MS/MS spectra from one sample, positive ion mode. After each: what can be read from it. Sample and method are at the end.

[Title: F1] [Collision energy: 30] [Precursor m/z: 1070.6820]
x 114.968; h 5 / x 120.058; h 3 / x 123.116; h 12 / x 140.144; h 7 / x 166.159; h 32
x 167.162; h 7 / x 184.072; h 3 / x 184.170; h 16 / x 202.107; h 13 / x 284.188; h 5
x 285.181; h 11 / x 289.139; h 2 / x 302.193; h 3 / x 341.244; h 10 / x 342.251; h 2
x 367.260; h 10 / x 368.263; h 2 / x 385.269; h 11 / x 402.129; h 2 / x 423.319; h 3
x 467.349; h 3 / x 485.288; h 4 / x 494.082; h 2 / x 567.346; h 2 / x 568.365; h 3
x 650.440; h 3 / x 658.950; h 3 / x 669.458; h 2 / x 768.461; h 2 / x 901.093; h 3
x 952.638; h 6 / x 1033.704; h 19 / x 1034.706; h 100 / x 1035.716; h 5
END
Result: By mass alone: 166.159 C11H20N+, 123.116 C9H15+. Formula: undetermined. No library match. It comes off at 3.9 min.

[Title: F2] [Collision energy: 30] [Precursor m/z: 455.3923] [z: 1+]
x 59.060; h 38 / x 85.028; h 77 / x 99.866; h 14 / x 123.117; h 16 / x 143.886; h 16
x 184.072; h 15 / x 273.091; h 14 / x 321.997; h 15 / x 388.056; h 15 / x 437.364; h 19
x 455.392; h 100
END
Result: Composition C27H52NO4+; not identified further. The selected precursor is its M+1 isotope peak. It comes off at 3.9 min.

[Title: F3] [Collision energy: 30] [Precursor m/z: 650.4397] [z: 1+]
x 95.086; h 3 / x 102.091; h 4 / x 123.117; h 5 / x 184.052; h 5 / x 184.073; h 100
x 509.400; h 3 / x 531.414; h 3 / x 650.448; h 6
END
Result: A weak lead: PC 25:1;O, C33H64NO9P, [M+H]+. Estimated probability 0.65. It comes off at 3.9 min.

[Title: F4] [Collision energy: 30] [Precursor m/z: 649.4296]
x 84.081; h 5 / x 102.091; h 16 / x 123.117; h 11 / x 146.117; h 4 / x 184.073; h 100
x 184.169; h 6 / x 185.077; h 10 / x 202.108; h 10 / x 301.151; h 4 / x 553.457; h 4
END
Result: By mass alone: 123.117 C9H15+, 102.091 C5H12NO+, 84.081 C5H10N+. Formula: undetermined. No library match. The spectrum may be mixed. It comes off at 3.9 min.

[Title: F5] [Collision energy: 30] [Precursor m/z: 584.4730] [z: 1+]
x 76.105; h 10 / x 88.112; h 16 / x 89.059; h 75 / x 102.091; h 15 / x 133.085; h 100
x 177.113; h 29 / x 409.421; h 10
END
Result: [M+NH4]+ of C30H62O9; a weak lead is CCCCCCCCCCCCCCOCCOCCOCCOCCOCCOCCOCCOCCO or something close to it. Likely class: Organooxygen compounds. Estimated probability 0.58. It comes off at 3.9 min.
Candidates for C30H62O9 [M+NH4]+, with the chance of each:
CCCCCCCCCCCCCCOCCOCCOCCOCCOCCOCCOCCOCCO: 58%
none of these: 42%

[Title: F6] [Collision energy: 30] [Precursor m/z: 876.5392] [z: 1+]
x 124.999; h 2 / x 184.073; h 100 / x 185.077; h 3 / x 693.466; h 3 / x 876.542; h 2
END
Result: Formula: undetermined. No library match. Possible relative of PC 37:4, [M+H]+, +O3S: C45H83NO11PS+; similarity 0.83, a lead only. It comes off at 3.9 min.

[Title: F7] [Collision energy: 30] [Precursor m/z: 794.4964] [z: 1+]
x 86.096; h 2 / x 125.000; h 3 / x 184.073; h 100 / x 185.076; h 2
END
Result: Likely the lipid PS 37:6 (C43H72NO10P, [M+H]+). Estimated probability 0.70. It comes off at 4.0 min.

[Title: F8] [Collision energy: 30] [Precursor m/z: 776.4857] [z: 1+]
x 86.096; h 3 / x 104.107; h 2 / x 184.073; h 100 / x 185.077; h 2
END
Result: Tentative composition C43H71NO9P+. This ion alone may not settle the call. Estimated probability 0.59. The spectrum may be mixed. It comes off at 4.0 min.

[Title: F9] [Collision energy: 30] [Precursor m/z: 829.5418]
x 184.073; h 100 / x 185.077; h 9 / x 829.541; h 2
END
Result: Tentative composition C44H79NO11P+. Likely class: Glycerophospholipids. The selected precursor is its M+1 isotope peak. Estimated probability 0.74. It comes off at 4.0 min.

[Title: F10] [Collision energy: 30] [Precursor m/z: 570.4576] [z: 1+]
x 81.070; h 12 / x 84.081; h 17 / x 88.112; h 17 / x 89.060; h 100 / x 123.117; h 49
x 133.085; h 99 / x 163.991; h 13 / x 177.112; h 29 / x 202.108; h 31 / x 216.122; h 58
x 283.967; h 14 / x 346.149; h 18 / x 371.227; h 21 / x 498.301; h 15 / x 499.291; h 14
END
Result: Composition C29H64NO9+; not identified further. Likely class: Organooxygen compounds. A better scan would help confirm this. Estimated probability 0.95. The spectrum may be mixed. It comes off at 4.0 min.

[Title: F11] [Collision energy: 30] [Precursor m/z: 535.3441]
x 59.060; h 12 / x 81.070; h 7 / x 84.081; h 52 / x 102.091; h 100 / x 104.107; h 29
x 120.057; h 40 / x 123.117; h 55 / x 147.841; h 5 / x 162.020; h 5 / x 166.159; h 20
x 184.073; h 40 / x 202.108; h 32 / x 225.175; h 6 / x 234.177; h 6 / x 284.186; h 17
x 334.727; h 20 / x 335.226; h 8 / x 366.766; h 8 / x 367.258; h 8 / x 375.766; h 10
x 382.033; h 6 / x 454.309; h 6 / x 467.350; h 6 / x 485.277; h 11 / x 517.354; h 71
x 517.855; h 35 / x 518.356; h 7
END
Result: By mass alone: 166.159 C11H20N+, 123.117 C9H15+, 104.107 C5H14NO+, 102.091 C5H12NO+, 84.081 C5H10N+, 81.070 C6H9+, 59.060 C2H7N2+. Formula: undetermined. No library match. It comes off at 3.9 min.

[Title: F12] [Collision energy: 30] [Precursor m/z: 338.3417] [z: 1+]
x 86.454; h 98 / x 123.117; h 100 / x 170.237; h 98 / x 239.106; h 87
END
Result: Composition C22H44NO+; not identified further. A better scan would help confirm this. Much of the strong signal is not assigned to this ion. It comes off at 3.9 min.

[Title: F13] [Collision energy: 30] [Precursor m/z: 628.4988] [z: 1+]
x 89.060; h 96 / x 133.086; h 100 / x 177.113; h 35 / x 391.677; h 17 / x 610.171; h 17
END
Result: [M+NH4]+ of C32H66O10; a weak lead is CCCCCCCCCCCCCCOCCOCCOCCOCCOCCOCCOCCOCCOCCO or something close to it. Likely class: Organooxygen compounds. Estimated probability 0.51. It comes off at 4.0 min.
Candidates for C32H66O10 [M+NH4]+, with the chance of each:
CCCCCCCCCCCCCCOCCOCCOCCOCCOCCOCCOCCOCCOCCO: 41%
CCCCCCCCOCCOCCOCCOCCOCCOCCOCCOCCOCCOCCCCCC: 4%
CCCCCCCOCCOCCOCCOCCOCCOCCOCCOCCOCCOCCCCCCC: 4%
none of these: 51%

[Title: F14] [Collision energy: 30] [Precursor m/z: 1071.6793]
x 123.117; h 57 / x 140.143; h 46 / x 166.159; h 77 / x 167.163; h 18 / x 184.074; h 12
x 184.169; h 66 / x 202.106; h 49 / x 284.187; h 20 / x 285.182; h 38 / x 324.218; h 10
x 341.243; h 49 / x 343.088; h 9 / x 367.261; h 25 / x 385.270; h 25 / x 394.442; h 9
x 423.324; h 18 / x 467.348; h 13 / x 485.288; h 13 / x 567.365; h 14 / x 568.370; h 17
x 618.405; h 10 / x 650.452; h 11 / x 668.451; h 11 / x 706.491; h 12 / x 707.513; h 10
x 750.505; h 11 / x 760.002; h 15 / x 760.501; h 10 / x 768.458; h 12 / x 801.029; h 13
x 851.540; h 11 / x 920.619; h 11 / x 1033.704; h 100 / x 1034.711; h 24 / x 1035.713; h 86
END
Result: By mass alone: 166.159 C11H20N+, 140.143 C9H18N+, 123.117 C9H15+. Formula: undetermined. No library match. The spectrum may be mixed. It comes off at 4.0 min.

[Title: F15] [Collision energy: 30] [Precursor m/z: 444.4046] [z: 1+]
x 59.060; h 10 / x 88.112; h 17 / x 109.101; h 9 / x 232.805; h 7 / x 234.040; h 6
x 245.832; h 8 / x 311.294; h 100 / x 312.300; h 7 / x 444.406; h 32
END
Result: Tentative composition C26H54NO4+. Estimated probability 0.79. The spectrum may be mixed. It comes off at 3.9 min.
Candidates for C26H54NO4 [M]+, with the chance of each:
ethyl-bis(2-hydroxyethyl)-(2-octadecanoyloxyethyl)azanium, CCCCCCCCCCCCCCCCCC(=O)OCC[N+](CC)(CCO)CCO: 6%
CCCCCCCCCCCCCCCCCC(=O)OCC[N+](C)(C)CCOCCO (in silico): 4%
none of these: 90%

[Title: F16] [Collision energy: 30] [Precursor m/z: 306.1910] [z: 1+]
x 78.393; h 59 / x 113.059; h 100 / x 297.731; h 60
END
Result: Composition C14H28NO6+; not identified further. A better scan would help confirm this. Much of the strong signal is not assigned to this ion. It comes off at 3.9 min.

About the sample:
Species: Caenorhabditis elegans
Acquired on: Thermo Orbitrap ID-X Tribrid
Material: whole worms (day 1 adults)
Genotype: wild type
Medium: NGM plates with OP50, 51 mM NaCl
Time: day 1 adult
Method: positive mode lipidomics, C18
Sample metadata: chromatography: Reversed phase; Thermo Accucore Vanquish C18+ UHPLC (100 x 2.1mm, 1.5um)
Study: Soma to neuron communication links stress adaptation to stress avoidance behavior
